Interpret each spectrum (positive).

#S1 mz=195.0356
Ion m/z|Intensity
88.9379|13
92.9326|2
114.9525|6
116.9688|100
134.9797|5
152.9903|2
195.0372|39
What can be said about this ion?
Reads as inorganic or metal-containing ion. Confidence 0.80. Observed at 8.6 min.

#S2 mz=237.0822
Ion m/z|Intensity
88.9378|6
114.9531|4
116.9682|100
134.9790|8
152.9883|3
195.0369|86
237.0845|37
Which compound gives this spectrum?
Reads as calcium adduct ion (CaC8H21O3S+). Confidence 0.93. Observed at 8.7 min.

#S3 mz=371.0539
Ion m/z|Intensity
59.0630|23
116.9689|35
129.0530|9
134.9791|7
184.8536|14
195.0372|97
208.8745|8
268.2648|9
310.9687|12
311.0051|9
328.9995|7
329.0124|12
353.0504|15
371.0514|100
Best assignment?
Reads as metal adduct ion. This scan alone may not settle the call. Confidence 0.75. Observed at 8.7 min.

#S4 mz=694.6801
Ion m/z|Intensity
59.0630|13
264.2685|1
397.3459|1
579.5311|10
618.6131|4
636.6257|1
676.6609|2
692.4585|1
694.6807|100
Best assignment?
Reads as inorganic or metal-containing ion. Confidence 0.80. Observed at 8.8 min.

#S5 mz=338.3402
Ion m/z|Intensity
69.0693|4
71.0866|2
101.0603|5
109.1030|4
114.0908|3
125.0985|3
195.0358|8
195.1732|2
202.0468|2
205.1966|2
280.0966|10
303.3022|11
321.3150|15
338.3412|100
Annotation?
Likely the lipid FA 22:1 amide (C22H43NO, [M+H]+). Observed at 8.8 min.

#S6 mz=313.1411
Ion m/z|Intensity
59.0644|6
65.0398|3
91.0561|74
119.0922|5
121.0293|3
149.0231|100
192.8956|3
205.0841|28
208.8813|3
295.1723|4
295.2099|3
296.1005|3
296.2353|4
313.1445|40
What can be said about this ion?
Best ion formula, uncertain: C19H21O4+. This scan alone may not settle the call. Observed at 8.9 min.

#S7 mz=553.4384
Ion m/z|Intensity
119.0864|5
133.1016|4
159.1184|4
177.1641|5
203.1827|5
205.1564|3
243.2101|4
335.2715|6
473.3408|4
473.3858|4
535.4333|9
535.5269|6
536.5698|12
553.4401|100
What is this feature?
Best ion formula, uncertain: C40H57O+. Observed at 8.9 min.

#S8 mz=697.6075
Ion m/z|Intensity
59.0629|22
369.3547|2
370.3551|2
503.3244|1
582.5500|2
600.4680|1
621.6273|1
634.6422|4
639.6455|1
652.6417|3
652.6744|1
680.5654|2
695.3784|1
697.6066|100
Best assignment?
Best ion formula, uncertain: C41H81N2O6+. Another ion of the same compound would help confirm this. Observed at 8.9 min.

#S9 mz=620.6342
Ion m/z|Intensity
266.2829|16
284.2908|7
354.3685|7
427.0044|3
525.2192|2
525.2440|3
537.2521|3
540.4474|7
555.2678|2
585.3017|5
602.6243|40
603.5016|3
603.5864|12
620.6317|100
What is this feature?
Formula candidates: C41H82NO2+ 0.72. Under C41H82NO2+: main product ions: 602.6243 C41H80NO+, 266.2829 C18H36N+. Neutral losses: H2O to 602.6243. Observed at 8.9 min.

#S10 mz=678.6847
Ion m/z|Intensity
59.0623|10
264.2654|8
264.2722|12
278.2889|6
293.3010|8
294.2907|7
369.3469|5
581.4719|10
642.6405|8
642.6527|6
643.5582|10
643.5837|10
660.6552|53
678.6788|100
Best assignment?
Reads as inorganic or metal-containing ion. This scan alone may not settle the call. Confidence 0.78. Observed at 8.9 min.

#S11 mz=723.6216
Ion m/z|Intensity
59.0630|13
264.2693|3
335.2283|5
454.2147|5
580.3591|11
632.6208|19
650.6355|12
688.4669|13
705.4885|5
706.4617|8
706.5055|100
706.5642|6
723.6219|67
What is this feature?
Best ion formula, uncertain: C43H83N2O6+. Another ion of the same compound would help confirm this. Much of the strong signal is not assigned to this ion. Observed at 9.0 min.

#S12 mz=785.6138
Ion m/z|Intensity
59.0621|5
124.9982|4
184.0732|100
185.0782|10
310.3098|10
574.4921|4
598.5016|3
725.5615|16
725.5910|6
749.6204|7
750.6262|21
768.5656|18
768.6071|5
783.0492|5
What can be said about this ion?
Tentatively the lipid SM 39:3;O3 (C44H85N2O7P, [M+H]+). Confidence 0.61. Observed at 9.0 min.
Annotated peaks: 725.5910 C42H82N2O5P+; 725.5615 C41H78N2O6P+; 310.3098 C20H40NO+; 184.0732 C5H15NO4P+

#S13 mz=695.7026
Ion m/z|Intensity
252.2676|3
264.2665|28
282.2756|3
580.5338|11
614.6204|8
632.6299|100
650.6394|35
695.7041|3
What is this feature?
Formula candidates: C49H91O+ 0.24. Observed at 9.0 min.

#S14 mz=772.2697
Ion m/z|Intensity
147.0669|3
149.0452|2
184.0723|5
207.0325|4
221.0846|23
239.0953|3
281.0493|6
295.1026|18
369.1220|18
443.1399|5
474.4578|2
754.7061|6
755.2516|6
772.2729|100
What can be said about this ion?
Reads as siloxane background ion. Confidence 0.95. Observed at 9.1 min.

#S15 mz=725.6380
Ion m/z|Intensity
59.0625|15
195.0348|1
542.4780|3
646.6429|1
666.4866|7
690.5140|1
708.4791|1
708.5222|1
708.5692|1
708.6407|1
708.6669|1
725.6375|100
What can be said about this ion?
The ion is C43H85N2O6+. Another ion of the same compound would help confirm this. Observed at 9.2 min.

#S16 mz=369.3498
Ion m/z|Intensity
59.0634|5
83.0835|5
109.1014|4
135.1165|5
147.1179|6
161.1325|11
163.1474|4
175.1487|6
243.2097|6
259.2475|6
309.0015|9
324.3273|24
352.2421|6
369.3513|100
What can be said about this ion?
The ion is C27H45+. This scan alone may not settle the call. Observed at 9.2 min.

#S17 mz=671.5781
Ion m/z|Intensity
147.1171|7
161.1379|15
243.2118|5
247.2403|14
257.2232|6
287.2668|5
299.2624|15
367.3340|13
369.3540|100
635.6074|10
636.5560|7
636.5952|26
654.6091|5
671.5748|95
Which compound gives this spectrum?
Tentatively the lipid CE 20:5 (C47H74O2, [M+H]+). Confidence 0.60. Observed at 9.2 min.
Annotated peaks: 671.5748 C47H75O2+ (precursor); 369.3540 C27H45+; 367.3340 C27H43+; 247.2403 C18H31+; 243.2118 C18H27+; 147.1171 C11H15+

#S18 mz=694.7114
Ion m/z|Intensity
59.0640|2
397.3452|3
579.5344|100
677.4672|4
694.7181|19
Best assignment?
Reads as inorganic or metal-containing ion. This scan alone may not settle the call. Confidence 0.56. Observed at 9.4 min.

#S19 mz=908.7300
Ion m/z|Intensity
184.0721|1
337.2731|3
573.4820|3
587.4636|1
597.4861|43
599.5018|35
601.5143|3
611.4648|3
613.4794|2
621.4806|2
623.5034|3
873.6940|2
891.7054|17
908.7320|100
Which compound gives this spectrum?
C57H98NO7+; most likely C57H94O7 as [M+NH4]+. No structure assigned. Class: Glycerolipids. Confidence 0.98. Observed at 9.4 min.
Annotated peaks: 908.7320 C57H98NO7+ (precursor); 891.7054 C57H95O7+; 873.6940 C57H93O6+; 623.5034 C41H67O4+; 613.4794 C39H65O5+; 611.4648 C39H63O5+; 599.5018 C39H67O4+; 597.4861 C39H65O4+; 337.2731 C21H37O3+

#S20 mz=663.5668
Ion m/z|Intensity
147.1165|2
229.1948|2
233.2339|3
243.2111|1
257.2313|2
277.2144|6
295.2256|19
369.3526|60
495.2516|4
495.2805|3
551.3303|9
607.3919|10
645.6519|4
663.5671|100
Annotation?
Best ion formula, uncertain: C45H75O3+. Another ion of the same compound would help confirm this. Confidence 0.77. Observed at 9.5 min.
Annotated peaks: 663.5671 C45H75O3+ (precursor); 369.3526 C27H45+; 295.2256 C18H31O3+; 277.2144 C18H29O2+

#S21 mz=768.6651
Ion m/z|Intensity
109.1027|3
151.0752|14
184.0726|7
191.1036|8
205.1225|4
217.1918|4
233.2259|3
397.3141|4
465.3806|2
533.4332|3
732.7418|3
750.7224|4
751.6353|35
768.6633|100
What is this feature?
Not annotated. Observed at 9.5 min.

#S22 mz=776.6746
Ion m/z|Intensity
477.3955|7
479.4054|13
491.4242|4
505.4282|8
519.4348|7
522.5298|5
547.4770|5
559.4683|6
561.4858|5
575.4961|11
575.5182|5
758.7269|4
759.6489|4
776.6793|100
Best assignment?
The ion is C48H90NO6+. Observed at 9.6 min.

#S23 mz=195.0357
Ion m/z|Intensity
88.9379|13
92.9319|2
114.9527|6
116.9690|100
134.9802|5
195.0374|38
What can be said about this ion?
Reads as inorganic or metal-containing ion. Confidence 0.80. Observed at 9.6 min.

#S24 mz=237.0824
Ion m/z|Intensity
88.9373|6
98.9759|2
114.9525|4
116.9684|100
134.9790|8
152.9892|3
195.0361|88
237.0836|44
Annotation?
Reads as calcium adduct ion (CaC8H21O3S+). Confidence 0.93. Observed at 9.6 min.

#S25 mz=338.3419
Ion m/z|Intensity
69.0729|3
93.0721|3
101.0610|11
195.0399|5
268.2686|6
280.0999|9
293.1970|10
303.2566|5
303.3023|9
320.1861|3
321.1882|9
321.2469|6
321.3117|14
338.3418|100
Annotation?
Best ion formula, uncertain: C22H44NO+. Observed at 9.6 min.

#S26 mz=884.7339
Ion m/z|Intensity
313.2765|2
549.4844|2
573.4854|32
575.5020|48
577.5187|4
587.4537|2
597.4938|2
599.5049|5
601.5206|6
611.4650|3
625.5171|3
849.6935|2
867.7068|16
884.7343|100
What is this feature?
Best ion formula, uncertain: C55H98NO7+. Observed at 9.7 min.
Annotated peaks: 884.7343 C55H98NO7+ (precursor); 867.7068 C55H95O7+; 625.5171 C41H69O4+; 611.4650 C39H63O5+; 601.5206 C39H69O4+; 599.5049 C39H67O4+; 577.5187 C37H69O4+; 575.5020 C37H67O4+; 573.4854 C37H65O4+; 549.4844 C35H65O4+

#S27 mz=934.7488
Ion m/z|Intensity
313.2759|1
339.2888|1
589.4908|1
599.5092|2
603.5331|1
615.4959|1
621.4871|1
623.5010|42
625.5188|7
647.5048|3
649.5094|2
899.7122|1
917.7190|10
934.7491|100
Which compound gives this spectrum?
C59H100NO7+; most likely C59H96O7 as [M+NH4]+. No structure assigned. Class: Glycerolipids. Confidence 0.88. Observed at 9.7 min.
Annotated peaks: 934.7491 C59H100NO7+ (precursor); 917.7190 C59H97O7+; 647.5048 C43H67O4+; 625.5188 C41H69O4+; 623.5010 C41H67O4+

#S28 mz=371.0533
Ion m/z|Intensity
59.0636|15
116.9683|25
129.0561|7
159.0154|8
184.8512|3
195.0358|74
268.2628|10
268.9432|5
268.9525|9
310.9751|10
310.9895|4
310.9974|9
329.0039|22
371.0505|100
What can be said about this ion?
Reads as metal adduct ion. This scan alone may not settle the call. Confidence 0.72. Observed at 9.7 min.

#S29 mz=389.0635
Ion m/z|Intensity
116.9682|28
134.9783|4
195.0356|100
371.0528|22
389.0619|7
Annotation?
The ion at 195.0356 would be the monomer if this is a proton-bound dimer. Neutral losses: H2O to 371.0528. Observed at 9.7 min.

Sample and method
Organism: Homo sapiens
Time: baseline
Material: serum
Clinical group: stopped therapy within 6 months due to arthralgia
Treatment: before aromatase inhibitor therapy
Method: positive mode
Title: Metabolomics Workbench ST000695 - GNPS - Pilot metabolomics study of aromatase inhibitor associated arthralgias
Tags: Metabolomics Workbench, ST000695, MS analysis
